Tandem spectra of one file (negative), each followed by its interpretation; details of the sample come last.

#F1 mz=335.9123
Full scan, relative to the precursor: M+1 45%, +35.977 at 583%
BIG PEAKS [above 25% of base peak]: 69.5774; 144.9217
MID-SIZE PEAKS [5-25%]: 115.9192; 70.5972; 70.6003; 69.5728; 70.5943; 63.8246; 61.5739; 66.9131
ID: Reads as inorganic or metal-containing ion. This scan alone may not settle the call. It comes off at 0.2 min. CE 21.5.

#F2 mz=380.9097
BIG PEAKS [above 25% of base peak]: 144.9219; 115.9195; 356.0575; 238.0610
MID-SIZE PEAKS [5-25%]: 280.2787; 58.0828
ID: Reads as inorganic or metal-containing ion. This scan alone may not settle the call. It comes off at 0.1 min. CE 21.5.

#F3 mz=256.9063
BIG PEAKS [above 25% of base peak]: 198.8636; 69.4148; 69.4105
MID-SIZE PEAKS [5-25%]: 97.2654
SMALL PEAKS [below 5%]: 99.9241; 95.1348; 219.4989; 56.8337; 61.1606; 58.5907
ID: Reads as inorganic or metal-containing ion. This scan alone may not settle the call. It comes off at 0.1 min. CE 21.5.

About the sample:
Sample origin: Solanum lycopersicum
MS platform: Thermo Q Exactive Plus Orbitrap
Method: C30 reversed phase, negative mode
Treatment: control (no waterlogging)
Material: roots
Extract: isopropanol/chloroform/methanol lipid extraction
Strain: Moneymaker
Sample: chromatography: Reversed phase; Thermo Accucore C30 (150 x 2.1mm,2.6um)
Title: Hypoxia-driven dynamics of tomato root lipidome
